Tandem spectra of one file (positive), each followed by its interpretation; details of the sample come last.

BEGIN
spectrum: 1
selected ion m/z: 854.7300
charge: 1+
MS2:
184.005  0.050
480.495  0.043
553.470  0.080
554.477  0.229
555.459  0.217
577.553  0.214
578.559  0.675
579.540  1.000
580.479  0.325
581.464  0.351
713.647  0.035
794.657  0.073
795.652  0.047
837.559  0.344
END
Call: Best ion formula, uncertain: C51H98NO8+. The selected precursor is its M+2 isotope peak. Elutes at 3710 s.

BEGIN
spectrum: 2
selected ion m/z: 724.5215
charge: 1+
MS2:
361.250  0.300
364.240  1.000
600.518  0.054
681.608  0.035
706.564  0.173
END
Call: Composition C41H75NO7P+; not identified further. This scan alone may not settle the call. Elutes at 3713 s.

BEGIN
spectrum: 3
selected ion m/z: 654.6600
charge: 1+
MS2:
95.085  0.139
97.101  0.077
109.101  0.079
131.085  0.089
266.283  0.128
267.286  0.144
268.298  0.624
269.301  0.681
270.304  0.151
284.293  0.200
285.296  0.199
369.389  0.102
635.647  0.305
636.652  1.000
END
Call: By mass alone: 131.085 C10H11+, 109.101 C8H13+, 97.101 C7H13+, 95.085 C7H11+. Formula: undetermined. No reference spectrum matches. Elutes at 3714 s.

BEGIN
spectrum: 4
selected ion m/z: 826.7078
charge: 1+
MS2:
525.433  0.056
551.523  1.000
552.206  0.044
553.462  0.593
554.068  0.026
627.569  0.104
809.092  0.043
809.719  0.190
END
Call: Composition C49H96NO8+; not identified further. This scan alone may not settle the call. Elutes at 3716 s.

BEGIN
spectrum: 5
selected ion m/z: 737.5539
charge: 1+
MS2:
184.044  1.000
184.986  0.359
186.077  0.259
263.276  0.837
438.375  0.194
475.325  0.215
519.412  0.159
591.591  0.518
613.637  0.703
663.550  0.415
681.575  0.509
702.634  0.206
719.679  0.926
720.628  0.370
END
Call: Best ion formula, uncertain: C42H78N2O6P+. This scan alone may not settle the call. Elutes at 3720 s.

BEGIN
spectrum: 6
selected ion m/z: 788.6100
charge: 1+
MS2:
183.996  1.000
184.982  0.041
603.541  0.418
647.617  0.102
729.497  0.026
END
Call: Composition C44H87NO8P+; not identified further. This scan alone may not settle the call. Elutes at 3724 s.

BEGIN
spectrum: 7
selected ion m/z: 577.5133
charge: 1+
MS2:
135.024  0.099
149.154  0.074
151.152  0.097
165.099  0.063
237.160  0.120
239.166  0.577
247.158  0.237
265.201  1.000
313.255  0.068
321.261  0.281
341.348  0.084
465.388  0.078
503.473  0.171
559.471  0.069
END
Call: Best ion formula, uncertain: C37H69O4+. This scan alone may not settle the call. Elutes at 3730 s.

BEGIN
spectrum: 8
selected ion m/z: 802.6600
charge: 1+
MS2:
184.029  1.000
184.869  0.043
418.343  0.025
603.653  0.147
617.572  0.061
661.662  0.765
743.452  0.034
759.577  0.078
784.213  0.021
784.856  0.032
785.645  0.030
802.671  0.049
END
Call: Best ion formula, uncertain: C46H93NO7P+. This scan alone may not settle the call. Elutes at 3735 s.

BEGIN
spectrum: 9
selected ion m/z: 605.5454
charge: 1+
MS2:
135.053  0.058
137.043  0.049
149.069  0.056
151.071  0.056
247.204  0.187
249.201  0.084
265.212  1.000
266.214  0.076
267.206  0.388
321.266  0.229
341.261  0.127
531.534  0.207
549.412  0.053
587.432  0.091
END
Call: Composition C39H73O4+; not identified further. This scan alone may not settle the call. Elutes at 3742 s.

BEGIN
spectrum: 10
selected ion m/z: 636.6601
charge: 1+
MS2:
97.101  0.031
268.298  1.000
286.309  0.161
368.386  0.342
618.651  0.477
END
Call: Tentatively N-[(2S,3R)-3-hydroxyoctadecan-2-yl]tetracosanamide, CCCCCCCCCCCCCCCCCCCCCCCC(=O)NC(C)C(O)CCCCCCCCCCCCCCC or a related isomer (C42H85NO2, [M+H]+). Elutes at 3758 s.
Chance of each structure for C42H85NO2 [M+H]+: N-[(2S,3R)-3-hydroxyoctadecan-2-yl]tetracosanamide, CCCCCCCCCCCCCCCCCCCCCCCC(=O)NC(C)C(O)CCCCCCCCCCCCCCC: 0.53; N-(1-hydroxyoctadecan-2-yl)tetracosanamide, CCCCCCCCCCCCCCCCCCCCCCCC(=O)NC(CO)CCCCCCCCCCCCCCCC: 0.05; none of these: 0.42
Annotated peaks: 268.298 C18H38N+; 286.309 C18H40NO+; 368.386 C24H50NO+; 618.651 C42H84NO+

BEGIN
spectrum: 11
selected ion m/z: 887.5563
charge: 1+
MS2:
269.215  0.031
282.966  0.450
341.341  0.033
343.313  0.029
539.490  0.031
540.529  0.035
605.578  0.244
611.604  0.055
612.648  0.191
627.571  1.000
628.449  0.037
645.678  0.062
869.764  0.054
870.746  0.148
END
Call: Composition C45H85NaO13P+; not identified further. This scan alone may not settle the call. Elutes at 3760 s.

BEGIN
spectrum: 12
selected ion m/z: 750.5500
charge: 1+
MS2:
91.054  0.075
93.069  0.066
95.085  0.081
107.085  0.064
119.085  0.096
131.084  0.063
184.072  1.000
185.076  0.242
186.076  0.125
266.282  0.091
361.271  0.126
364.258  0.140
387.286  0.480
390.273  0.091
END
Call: By mass alone: 131.084 C10H11+, 119.085 C9H11+, 107.085 C8H11+, 95.085 C7H11+, 93.069 C7H9+, 91.054 C7H7+. Formula: undetermined. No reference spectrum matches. Elutes at 3763 s.

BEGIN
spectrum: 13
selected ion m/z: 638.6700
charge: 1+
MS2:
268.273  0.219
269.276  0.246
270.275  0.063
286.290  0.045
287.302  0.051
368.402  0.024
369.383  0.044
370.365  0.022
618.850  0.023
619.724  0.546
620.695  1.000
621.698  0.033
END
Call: Reads as inorganic or metal-containing ion. This scan alone may not settle the call. Elutes at 3770 s.

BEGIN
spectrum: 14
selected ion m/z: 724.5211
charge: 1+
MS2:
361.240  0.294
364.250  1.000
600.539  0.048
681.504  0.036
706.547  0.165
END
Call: Composition C41H75NO7P+; not identified further. This scan alone may not settle the call. Elutes at 3773 s.

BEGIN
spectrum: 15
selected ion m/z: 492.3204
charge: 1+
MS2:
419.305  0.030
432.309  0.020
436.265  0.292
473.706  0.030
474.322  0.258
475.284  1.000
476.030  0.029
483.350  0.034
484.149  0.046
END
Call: Best ion formula, uncertain: C28H47NO4P+. This ion alone may not settle the call. Elutes at 3782 s.

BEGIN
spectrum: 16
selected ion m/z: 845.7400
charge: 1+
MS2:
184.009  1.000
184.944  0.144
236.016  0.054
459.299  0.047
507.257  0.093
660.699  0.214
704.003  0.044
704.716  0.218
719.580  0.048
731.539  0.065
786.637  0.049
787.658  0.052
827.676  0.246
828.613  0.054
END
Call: Best ion formula, uncertain: C49H102N2O6P+. Much of the strong signal is not assigned to this ion. Elutes at 3783 s.

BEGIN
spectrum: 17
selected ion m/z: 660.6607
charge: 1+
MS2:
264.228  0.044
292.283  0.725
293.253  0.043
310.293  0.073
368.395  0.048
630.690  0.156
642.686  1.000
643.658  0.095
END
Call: Reads as inorganic or metal-containing ion. Elutes at 3792 s.

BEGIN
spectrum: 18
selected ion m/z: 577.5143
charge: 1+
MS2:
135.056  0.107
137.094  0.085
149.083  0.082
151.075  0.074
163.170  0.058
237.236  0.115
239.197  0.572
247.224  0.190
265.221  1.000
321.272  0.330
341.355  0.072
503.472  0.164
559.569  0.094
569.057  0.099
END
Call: Composition C37H69O4+; not identified further. This scan alone may not settle the call. Elutes at 3795 s.

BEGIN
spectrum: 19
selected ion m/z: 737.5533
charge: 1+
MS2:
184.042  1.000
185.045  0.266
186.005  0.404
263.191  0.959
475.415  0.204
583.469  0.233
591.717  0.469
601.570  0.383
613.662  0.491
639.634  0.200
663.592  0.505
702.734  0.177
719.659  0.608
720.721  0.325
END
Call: Best ion formula, uncertain: C42H78N2O6P+. This scan alone may not settle the call. Elutes at 3797 s.

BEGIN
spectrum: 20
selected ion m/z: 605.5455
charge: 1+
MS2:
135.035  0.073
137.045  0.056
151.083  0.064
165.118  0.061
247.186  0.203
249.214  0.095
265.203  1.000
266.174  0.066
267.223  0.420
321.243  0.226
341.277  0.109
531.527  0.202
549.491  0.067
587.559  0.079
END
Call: Composition C39H73O4+; not identified further. This scan alone may not settle the call. Elutes at 3803 s.

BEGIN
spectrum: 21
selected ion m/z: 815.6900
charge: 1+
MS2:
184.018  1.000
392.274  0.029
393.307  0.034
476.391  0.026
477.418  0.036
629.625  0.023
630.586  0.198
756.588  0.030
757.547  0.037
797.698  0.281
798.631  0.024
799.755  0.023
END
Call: Best ion formula, uncertain: C47H96N2O6P+. Elutes at 3806 s.

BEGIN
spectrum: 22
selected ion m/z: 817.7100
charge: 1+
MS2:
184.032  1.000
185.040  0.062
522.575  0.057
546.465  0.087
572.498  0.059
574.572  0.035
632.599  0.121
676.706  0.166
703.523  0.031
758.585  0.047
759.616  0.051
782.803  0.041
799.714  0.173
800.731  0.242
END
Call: Best ion formula, uncertain: C47H98N2O6P+. This scan alone may not settle the call. Elutes at 3808 s.

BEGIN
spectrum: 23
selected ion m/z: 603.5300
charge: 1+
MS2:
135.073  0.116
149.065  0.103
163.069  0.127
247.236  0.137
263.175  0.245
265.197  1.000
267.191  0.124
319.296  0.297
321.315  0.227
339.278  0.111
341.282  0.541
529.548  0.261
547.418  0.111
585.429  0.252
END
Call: Best ion formula, uncertain: C39H71O4+. Elutes at 3813 s.

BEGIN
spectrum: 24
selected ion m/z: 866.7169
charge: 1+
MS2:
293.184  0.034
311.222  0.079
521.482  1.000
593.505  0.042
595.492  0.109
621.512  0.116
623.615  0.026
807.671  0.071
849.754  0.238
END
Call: Composition C55H96NO6+; not identified further. This scan alone may not settle the call. Elutes at 3827 s.

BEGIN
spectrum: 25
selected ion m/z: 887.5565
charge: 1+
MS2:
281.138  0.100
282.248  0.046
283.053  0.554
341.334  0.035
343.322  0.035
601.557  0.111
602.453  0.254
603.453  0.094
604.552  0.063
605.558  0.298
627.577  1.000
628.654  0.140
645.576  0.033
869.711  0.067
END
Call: Composition C45H85NaO13P+; not identified further. This scan alone may not settle the call. Elutes at 3829 s.

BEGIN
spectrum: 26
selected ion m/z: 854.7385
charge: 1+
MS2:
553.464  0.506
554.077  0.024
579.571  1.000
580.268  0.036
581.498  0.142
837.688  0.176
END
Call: Composition C51H100NO8+; not identified further. This scan alone may not settle the call. Elutes at 3837 s.

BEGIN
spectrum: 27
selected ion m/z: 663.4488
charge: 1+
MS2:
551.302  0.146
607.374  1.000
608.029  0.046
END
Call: Best ion formula, uncertain: C42H64O4P+. This scan alone may not settle the call. Much of the strong signal is not assigned to this ion. Elutes at 3838 s.

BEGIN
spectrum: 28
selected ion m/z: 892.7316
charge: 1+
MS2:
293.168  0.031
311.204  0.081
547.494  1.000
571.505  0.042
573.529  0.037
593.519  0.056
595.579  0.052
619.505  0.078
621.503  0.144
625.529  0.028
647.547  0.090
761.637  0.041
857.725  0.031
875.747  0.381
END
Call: Best ion formula, uncertain: C57H98NO6+. Elutes at 3839 s.
Annotated peaks: 547.494 C35H65NO3+•; 571.505 C38H67O3+; 595.579 C42H75O+; 619.505 C42H67O3+; 621.503 C38H69O6+; 761.637 C51H85O4+

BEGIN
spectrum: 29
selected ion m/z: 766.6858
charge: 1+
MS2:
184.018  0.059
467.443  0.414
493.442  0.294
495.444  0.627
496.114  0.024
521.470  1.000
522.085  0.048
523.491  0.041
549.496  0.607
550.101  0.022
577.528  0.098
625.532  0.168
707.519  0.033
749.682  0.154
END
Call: Best ion formula, uncertain: C47H92NO6+. Elutes at 3862 s.

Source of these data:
Organism or sample type: Homo sapiens
Acquired on: LTQ Orbitrap Velos
Study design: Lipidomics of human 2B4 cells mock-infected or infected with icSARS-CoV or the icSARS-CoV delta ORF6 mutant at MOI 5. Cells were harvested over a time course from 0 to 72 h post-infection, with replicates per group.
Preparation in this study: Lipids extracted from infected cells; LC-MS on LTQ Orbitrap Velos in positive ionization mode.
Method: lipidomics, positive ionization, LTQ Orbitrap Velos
Time: 12 h post-infection
Dose: MOI 5
Material: cells
Strain: 2B4
Treatment: icSARS-CoV infection
Dataset: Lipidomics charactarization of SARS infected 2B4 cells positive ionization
Keywords: proteomics
